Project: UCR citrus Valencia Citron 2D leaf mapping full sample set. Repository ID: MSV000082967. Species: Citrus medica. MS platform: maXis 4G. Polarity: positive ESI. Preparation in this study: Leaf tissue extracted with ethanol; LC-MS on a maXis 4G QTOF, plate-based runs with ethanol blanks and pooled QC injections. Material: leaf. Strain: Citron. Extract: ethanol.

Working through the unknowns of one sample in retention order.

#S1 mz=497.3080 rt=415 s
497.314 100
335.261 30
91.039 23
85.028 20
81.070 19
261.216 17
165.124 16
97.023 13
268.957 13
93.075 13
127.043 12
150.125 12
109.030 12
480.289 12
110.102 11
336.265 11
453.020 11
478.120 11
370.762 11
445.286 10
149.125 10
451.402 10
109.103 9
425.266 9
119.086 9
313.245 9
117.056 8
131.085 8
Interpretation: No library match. Formula: undetermined.

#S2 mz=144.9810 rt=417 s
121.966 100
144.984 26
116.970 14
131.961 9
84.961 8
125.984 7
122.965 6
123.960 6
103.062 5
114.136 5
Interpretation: Likely inorganic or metal-containing ion.

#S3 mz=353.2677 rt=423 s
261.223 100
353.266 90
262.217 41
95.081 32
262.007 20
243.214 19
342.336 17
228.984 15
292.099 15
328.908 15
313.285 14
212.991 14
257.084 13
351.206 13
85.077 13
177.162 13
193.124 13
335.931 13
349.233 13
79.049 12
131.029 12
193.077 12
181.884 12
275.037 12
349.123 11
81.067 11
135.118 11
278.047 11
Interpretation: Tentative composition C21H37O4+. Much of the strong signal is not assigned to this ion.
